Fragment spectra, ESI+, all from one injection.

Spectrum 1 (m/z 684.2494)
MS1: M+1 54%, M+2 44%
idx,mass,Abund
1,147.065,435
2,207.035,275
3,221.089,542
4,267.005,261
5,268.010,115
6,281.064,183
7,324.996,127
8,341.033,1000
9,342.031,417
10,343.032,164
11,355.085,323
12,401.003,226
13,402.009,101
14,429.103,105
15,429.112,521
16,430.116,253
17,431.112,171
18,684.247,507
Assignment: Tentative formulas, best first: C31H42NO16+ (score 0.34, explains 97%). It comes off at 297 s. Collision energy 15.

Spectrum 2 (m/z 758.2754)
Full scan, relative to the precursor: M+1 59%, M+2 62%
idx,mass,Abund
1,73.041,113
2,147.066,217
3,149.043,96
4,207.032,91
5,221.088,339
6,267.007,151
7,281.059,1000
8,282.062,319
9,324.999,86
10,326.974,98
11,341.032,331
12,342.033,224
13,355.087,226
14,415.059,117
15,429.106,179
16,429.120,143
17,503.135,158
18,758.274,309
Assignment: Tentative formulas, best first: C30H48NO21+ (score 0.16, explains 96%); C41H44NO13+ (score 0.10, explains 96%). It comes off at 365 s. Collision energy 15.

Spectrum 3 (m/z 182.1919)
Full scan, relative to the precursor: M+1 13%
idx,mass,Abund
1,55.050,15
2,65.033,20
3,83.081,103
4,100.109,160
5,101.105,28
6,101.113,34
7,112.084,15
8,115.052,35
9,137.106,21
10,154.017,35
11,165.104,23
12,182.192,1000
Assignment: Tentative composition C12H24N+. This scan alone may not settle the call. It comes off at 336 s. Collision energy 15.

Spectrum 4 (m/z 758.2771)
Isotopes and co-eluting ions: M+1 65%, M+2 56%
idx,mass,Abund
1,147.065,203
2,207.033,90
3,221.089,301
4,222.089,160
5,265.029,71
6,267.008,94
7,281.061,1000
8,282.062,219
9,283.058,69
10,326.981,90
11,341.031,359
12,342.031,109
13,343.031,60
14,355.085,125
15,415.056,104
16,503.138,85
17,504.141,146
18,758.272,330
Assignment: Tentative formulas, best first: C41H44NO13+ (score 0.08, explains 100%). It comes off at 322 s. Collision energy 15.

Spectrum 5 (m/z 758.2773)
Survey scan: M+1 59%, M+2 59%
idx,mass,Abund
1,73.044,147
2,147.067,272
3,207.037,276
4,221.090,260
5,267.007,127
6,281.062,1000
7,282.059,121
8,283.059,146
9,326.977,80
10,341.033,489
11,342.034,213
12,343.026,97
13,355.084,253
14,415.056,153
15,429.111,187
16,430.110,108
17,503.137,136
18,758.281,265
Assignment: Tentative formulas, best first: C41H44NO13+ (score 0.12, explains 96%). It comes off at 287 s. Collision energy 15.

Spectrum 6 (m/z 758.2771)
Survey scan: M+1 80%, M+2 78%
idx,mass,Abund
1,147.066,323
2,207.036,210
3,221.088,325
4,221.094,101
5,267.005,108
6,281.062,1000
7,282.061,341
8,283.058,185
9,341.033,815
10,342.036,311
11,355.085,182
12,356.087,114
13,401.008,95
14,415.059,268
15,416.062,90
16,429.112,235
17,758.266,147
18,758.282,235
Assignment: Tentative formulas, best first: C48H40NO8+ (score 0.17, explains 100%); C41H44NO13+ (score 0.11, explains 100%). It comes off at 430 s. Collision energy 15.

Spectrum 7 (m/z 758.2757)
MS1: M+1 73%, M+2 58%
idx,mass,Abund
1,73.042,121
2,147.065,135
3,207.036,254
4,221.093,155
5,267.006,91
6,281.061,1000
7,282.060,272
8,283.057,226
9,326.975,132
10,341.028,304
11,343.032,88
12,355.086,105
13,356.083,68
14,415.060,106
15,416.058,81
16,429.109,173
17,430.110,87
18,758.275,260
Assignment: Unassigned. It comes off at 198 s. Collision energy 15.

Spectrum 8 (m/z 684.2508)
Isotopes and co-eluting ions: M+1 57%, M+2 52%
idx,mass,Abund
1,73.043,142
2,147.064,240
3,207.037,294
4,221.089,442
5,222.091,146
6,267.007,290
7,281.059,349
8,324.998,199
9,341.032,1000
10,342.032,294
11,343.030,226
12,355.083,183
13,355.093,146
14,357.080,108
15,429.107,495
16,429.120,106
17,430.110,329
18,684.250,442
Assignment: Tentative formulas, best first: C31H42NO16+ (score 0.23, explains 96%). It comes off at 224 s. Collision energy 15.

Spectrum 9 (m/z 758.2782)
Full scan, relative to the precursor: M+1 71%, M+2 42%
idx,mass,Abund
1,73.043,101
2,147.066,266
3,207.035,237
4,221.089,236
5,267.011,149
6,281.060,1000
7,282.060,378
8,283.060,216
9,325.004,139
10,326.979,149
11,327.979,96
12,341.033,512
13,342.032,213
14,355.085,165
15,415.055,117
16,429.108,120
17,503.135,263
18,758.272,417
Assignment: Tentative formulas, best first: C41H44NO13+ (score 0.39, explains 93%); C34H48NO18+ (score 0.17, explains 96%). It comes off at 250 s. Collision energy 15.

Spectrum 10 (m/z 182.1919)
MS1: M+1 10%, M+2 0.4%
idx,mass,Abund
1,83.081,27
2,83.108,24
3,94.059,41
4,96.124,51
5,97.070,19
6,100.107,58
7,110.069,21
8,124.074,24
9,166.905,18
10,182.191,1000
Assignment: Ion formula C12H24N+; adduct and structure open. This scan alone may not settle the call. It comes off at 267 s. Collision energy 15.

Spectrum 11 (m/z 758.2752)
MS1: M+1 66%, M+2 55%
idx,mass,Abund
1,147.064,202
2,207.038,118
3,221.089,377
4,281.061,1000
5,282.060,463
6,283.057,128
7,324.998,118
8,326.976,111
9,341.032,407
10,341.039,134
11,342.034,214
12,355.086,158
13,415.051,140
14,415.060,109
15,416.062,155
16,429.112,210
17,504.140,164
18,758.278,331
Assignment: Tentative formulas, best first: C34H49NO16P+ (score 0.33, explains 100%); C41H44NO13+ (score 0.08, explains 96%). It comes off at 472 s. Collision energy 15.

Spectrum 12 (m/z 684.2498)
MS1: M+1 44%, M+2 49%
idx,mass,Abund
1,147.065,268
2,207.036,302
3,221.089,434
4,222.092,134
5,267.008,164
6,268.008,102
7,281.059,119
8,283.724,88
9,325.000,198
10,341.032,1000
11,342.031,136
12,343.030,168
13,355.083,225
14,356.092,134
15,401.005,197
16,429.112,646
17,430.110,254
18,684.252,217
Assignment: Tentative formulas, best first: C31H42NO16+ (score 0.26, explains 94%). It comes off at 266 s. Collision energy 15.

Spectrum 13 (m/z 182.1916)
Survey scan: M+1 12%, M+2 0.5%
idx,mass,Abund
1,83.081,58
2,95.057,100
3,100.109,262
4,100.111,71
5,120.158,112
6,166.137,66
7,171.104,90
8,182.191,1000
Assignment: Tentative composition C12H24N+. This scan alone may not settle the call. It comes off at 454 s. Collision energy 15.

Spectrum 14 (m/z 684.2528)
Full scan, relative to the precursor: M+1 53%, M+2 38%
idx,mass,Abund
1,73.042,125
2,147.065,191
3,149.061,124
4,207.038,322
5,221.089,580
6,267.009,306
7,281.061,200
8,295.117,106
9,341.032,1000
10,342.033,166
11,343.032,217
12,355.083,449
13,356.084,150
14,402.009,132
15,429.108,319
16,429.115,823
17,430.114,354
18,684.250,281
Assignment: Tentative formulas, best first: C31H42NO16+ (score 0.13, explains 97%). It comes off at 390 s. Collision energy 15.

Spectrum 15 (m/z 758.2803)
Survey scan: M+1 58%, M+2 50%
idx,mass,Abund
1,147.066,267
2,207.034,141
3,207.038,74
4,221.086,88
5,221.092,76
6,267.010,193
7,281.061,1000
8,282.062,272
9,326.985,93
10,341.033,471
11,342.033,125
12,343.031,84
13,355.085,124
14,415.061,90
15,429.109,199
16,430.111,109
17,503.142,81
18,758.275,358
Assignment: Tentative formulas, best first: C27H53NO21P+ (score 0.32, explains 100%). It comes off at 391 s. Collision energy 15.

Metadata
Instrument: Waters SYNAPT G2-S
